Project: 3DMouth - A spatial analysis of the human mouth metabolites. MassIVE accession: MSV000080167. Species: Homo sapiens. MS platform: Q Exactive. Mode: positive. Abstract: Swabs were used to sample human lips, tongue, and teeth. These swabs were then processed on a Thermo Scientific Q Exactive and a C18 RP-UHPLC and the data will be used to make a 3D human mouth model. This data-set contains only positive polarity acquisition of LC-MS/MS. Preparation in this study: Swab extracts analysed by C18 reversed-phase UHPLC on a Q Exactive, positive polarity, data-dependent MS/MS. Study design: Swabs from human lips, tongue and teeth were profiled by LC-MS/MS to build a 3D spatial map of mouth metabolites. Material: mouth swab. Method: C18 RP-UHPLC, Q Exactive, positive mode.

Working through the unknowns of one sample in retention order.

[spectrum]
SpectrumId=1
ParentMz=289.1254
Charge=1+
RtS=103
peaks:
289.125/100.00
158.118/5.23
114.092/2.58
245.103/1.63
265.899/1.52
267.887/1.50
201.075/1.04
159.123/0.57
Ion formula C11H22NaO7+; adduct and structure open. This ion alone may not settle the call.

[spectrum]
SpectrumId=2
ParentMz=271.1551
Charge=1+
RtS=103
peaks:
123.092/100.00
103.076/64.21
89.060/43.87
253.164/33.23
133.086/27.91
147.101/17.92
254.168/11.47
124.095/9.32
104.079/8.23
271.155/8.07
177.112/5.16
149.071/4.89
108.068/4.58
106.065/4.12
Ion formula probably C15H19N4O+. This scan alone may not settle the call. Some main peaks are unassigned, so the spectrum may be mixed.

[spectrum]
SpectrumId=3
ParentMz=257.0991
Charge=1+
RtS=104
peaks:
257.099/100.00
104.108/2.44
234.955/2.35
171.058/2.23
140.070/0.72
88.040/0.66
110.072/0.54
Ion formula C10H18NaO6+; adduct and structure open. This ion alone may not settle the call.

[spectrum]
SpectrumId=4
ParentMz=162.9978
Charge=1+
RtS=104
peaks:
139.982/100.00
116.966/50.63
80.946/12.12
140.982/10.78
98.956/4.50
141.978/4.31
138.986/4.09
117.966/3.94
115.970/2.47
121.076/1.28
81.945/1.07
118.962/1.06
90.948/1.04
Likely inorganic or metal-containing ion. Confidence 0.80.

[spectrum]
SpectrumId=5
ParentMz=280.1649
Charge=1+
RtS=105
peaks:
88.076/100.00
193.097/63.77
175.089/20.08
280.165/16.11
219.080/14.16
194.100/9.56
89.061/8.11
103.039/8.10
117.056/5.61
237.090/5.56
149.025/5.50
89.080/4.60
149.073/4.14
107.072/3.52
Formula candidates: C14H22N3O3+ (score 0.17, explains 41%). Small ions: 103.039 C4H7O3+, 88.076 C4H10NO+.

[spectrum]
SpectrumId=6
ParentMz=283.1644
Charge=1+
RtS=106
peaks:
149.071/100.00 (C8H9N2O+ loss of C6H14O3)
207.112/60.60 (C11H15N2O2+ loss of C3H8O2)
89.060/38.33
103.077/35.64
167.081/30.91 (C8H11N2O2+ loss of C6H12O2)
133.088/30.03
103.039/29.98 (C4H7O3+ loss of C10H16N2O)
117.056/27.81
267.144/14.84
239.148/13.22
249.137/9.66
208.116/9.20
147.102/8.96 (C7H15O3+ loss of C7H8N2O)
150.074/8.60
Ion formula probably C14H23N2O4+. Confidence 0.53.

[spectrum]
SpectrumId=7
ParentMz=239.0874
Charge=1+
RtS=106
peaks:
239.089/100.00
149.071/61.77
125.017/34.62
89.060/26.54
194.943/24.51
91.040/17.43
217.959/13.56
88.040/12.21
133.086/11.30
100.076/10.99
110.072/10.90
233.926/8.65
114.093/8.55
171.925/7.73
Ion formula probably C10H16NaO5+. This ion alone may not settle the call.

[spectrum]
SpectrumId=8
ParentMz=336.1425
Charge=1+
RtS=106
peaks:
336.143/100.00 (C16H19N5NaO2+ precursor)
291.111/15.60
214.059/10.67 (C9H9N3NaO2+ loss of C7H10N2)
319.115/3.54
247.085/2.87 (C14H12N2NaO+ loss of C2H7N3O)
221.069/2.75 (C12H10N2NaO+ loss of C4H9N3O)
177.044/2.33 (C10H6N2Na+ loss of C6H13N3O2)
145.074/2.20 (C7H10N2Na+ loss of C9H9N3O2)
265.100/2.15
188.082/2.10 (C10H10N3O+ loss of C6H9N2NaO)
215.064/1.62
251.085/1.50
233.073/1.40
292.119/1.20
Ion formula probably C16H19N5NaO2+. This scan alone may not settle the call. Confidence 0.71.

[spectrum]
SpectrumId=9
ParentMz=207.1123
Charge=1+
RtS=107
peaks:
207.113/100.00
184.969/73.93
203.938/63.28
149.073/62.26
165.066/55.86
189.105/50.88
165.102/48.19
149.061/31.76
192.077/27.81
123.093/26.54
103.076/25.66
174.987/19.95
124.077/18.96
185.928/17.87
Ion formula C11H15N2O2+; adduct and structure open. This scan alone may not settle the call.

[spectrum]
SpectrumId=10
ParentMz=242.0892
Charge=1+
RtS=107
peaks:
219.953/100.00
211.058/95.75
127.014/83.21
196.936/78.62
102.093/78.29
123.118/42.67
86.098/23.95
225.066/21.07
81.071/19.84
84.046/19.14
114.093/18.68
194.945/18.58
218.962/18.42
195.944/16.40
Small ions: 81.071 C6H9+.

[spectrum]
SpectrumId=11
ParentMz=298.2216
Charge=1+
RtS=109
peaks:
253.164/100.00 (C11H25O6+ loss of C2H7N)
103.076/61.77 (C5H11O2+ loss of C8H21NO4)
89.061/54.39
133.088/44.65
147.101/24.63 (C7H15O3+ loss of C6H17NO3)
117.055/23.40 (C5H9O3+ loss of C8H23NO3)
298.222/22.75 (C13H32NO6+ precursor)
149.073/18.33
254.061/18.10
103.039/18.07 (C4H7O3+ loss of C9H25NO3)
193.098/13.87
254.168/13.00
109.077/11.41
255.057/11.30
Ion formula probably C13H32NO6+. Confidence 0.57.

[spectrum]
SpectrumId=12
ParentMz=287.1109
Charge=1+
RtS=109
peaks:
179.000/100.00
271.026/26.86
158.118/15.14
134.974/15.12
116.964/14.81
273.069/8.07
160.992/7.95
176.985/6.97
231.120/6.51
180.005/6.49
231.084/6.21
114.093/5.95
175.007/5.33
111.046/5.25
Ion formula probably C12H16N4NaO3+. This ion alone may not settle the call. Some main peaks are unassigned, so the spectrum may be mixed.

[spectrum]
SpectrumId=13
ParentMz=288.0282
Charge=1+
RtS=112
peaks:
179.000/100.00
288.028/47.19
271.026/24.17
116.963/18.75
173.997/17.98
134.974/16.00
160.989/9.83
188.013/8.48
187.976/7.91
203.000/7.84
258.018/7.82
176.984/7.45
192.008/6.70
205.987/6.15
Probably not a sample metabolite as such: iron adduct ion, FeC10H16O6+. Confidence 0.79.

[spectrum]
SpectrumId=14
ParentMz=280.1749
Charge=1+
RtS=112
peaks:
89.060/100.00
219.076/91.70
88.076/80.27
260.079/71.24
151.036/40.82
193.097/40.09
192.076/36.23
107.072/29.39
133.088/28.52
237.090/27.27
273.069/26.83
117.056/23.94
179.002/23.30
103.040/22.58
Ion formula probably C12H26NO6+. This scan alone may not settle the call.

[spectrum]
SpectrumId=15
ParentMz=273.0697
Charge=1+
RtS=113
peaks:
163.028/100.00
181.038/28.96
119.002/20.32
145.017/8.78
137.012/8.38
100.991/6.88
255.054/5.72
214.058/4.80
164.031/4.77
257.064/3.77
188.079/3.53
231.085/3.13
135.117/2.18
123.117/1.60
Probably not a sample metabolite as such: calcium adduct ion, CaC8H17N4O2S+. Confidence 0.55.

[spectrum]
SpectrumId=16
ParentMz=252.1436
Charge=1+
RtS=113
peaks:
217.107/100.00 (C10H17O5+ loss of H2O + NH3)
173.081/93.75 (C8H13O4+ loss of C2H9NO2)
155.070/36.08
111.044/35.28 (C6H7O2+ loss of C4H15NO4)
192.076/31.35
129.055/18.77 (C6H9O3+ loss of C4H13NO3)
101.060/17.35 (C5H9O2+ loss of C5H13NO4)
235.082/14.44
163.027/13.51
218.110/13.17
89.060/10.86 (C4H9O2+ loss of C6H13NO4)
174.084/9.47
147.065/8.35 (C6H11O4+ loss of C4H11NO2)
149.071/7.60
[M+NH4]+ of C10H18O6; a weak lead is 6-[2-(2-hydroxyethoxy)ethoxy]-6-oxohexanoic acid, O=C(O)CCCCC(=O)OCCOCCO or something close to it. Confidence 0.52.
Chance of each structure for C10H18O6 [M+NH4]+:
6-[2-(2-hydroxyethoxy)ethoxy]-6-oxohexanoic acid, O=C(O)CCCCC(=O)OCCOCCO, p=0.41
bis(2-hydroxyethyl) hexanedioate, O=C(CCCCC(=O)OCCO)OCCO, p=0.22
bis(2-hydroxyethyl) 3-methylpentanedioate, CC(CC(=O)OCCO)CC(=O)OCCO, p=0.04
other, p=0.33

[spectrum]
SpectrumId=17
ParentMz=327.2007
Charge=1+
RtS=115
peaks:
89.060/100.00 (C4H9O2+)
133.086/61.77
177.112/12.48 (C8H17O4+ loss of C6H14O4)
99.044/10.02 (C5H7O2+)
327.200/8.42 (C14H31O8+ precursor)
288.034/7.19
134.089/5.11
229.154/5.07
90.064/4.14
107.071/3.68
87.045/3.35
103.077/2.47
283.180/2.10
289.042/1.99
[M+H]+ of C14H30O8, probably heptaethylene glycol, OCCOCCOCCOCCOCCOCCOCCO. Confidence 0.71.
Chance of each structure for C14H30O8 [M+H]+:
heptaethylene glycol, OCCOCCOCCOCCOCCOCCOCCO, p=0.71
other, p=0.29

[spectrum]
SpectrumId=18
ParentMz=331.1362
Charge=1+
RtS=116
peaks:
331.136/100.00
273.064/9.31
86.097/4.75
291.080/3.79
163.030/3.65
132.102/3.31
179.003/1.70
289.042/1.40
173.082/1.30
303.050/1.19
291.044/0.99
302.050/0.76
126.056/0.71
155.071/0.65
Small ions: 86.097 C5H12N+. Commonly read as 86.097 (leucine or isoleucine immonium), though other structures fit.

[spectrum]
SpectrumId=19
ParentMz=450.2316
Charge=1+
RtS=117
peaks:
155.070/100.00
433.206/81.74 (C20H33O10+ loss of NH3)
173.081/25.88 (C8H13O4+)
434.210/22.29
217.107/20.73 (C10H17O5+)
389.180/11.52 (C18H29O9+ loss of C2H7NO)
111.044/10.70 (C6H7O2+)
156.074/9.27
433.151/3.32
83.050/2.33
223.992/1.52
199.098/1.46
261.135/1.41
411.351/1.40
[M+NH4]+ of C20H32O10, probably 1,4,7,14,17,20-hexaoxacyclohexacosane-8,13,21,26-tetrone, O=C1CCCCC(=O)OCCOCCOC(=O)CCCCC(=O)OCCOCCO1. Confidence 0.73.
Chance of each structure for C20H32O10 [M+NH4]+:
1,4,7,14,17,20-hexaoxacyclohexacosane-8,13,21,26-tetrone, O=C1CCCCC(=O)OCCOCCOC(=O)CCCCC(=O)OCCOCCO1, p=0.73
other, p=0.27

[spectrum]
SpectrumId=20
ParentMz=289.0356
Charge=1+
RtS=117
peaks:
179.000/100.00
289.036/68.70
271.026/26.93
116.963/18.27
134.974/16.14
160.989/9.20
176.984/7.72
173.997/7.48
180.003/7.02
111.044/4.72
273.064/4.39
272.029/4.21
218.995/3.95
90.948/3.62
Likely metal adduct ion. Confidence 0.61.

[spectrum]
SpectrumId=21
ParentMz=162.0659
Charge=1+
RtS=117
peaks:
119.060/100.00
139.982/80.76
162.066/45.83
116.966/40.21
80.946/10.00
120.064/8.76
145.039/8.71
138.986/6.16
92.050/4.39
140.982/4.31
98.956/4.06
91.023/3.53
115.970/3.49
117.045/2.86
Likely formula C8H7N3O ([M+H]+, ion C8H8N3O+).

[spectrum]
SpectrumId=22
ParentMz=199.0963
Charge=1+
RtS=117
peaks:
111.044/100.00 (C6H7O2+ loss of C4H8O2)
128.951/25.59
146.961/23.22
155.070/20.45
89.060/13.94 (C4H9O2+ loss of C6H6O2)
194.946/10.93
135.947/9.97
158.964/9.23
153.956/9.10
112.049/7.52
125.003/7.51
100.077/7.48
98.098/6.97
146.041/6.59
Ion formula C10H15O4+; adduct and structure open. This scan alone may not settle the call. Confidence 0.97.

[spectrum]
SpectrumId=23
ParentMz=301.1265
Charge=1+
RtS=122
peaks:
301.126/100.00 (C13H18N4NaO3+ precursor)
214.058/39.38 (C9H9N3NaO2+ loss of C4H9NO)
215.062/4.98
123.092/4.12 (C7H11N2+ loss of C6H7N2NaO3)
284.100/1.16
232.070/0.87
194.101/0.85
89.060/0.75
135.055/0.56
124.095/0.55
193.097/0.53
Likely formula C13H18N4O3 ([M+Na]+, ion C13H18N4NaO3+). This ion alone may not settle the call. Confidence 0.80.

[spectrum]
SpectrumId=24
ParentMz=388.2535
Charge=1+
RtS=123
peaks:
89.060/100.00 (C4H9O2+)
133.086/68.51
371.227/25.95 (C16H35O9+ loss of NH3)
177.112/21.12 (C8H17O4+)
155.070/11.95
372.230/5.50
90.063/5.12
134.089/4.73
87.044/4.00 (C4H7O2+)
173.081/3.95
327.200/3.52
283.175/3.29
107.070/2.57
221.138/2.53
[M+NH4]+ of C16H34O9, probably Octaethylene glycol, OCCOCCOCCOCCOCCOCCOCCOCCO. Confidence 0.89.
Chance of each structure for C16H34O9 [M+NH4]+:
Octaethylene glycol, OCCOCCOCCOCCOCCOCCOCCOCCO, p=0.89
other, p=0.11

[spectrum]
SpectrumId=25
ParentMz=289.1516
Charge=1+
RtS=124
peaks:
289.152/100.00 (C14H22N2NaO3+ precursor)
145.073/38.31 (C7H10N2Na+ loss of C7H12O3)
189.063/13.43 (C8H10N2NaO2+ loss of C6H12O)
158.117/6.82 (C8H16NO2+ loss of C6H6NNaO)
114.092/3.93 (C6H12NO+ loss of C8H10NNaO2)
146.079/2.55
179.003/1.95
203.084/1.83
141.090/1.01
265.900/0.92
190.068/0.89
267.885/0.82
237.912/0.72
159.122/0.63
Ion formula probably C14H22N2NaO3+. Confidence 0.69.

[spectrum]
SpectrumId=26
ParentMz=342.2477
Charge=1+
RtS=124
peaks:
297.190/100.00 (C13H29O7+ loss of C2H7N)
103.076/77.64 (C5H11O2+)
89.060/56.15 (C4H9O2+)
133.086/52.54
342.248/38.84 (C15H36NO7+ precursor)
147.101/31.84 (C7H15O3+ loss of C8H21NO4)
136.076/25.90
298.194/16.54
177.115/15.26 (C11H15NO+•)
88.040/14.60
249.160/14.40
103.039/13.62 (C4H7O3+)
117.055/11.50 (C5H9O3+)
87.045/9.04 (C4H7O2+)
Ion formula probably C15H36NO7+. This scan alone may not settle the call. Confidence 0.78.

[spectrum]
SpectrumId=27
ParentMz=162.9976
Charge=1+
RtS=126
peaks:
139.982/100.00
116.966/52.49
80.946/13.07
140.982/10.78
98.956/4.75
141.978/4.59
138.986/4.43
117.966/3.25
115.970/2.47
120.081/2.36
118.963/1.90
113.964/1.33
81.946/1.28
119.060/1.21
Likely inorganic or metal-containing ion. Confidence 0.80.

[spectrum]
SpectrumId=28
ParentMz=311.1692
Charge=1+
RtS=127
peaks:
117.056/100.00
89.060/81.35 (C4H9O2+)
123.092/61.08
103.076/59.81 (C5H11O2+)
167.082/51.37
87.045/40.82 (C4H7O2+)
103.039/40.72 (C4H7O3+)
133.086/35.62
149.071/25.95
161.081/20.04 (C7H13O4+ loss of C6H14O4)
99.045/16.00 (C5H7O2+)
131.072/10.62
192.080/10.13
147.103/8.50
Ion formula probably C13H27O8+. Confidence 0.69.

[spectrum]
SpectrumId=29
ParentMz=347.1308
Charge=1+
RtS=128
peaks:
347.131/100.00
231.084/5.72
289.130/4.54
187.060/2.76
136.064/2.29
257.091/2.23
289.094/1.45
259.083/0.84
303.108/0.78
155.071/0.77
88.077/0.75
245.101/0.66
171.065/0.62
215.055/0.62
Ion formula probably C13H24NaO9+.
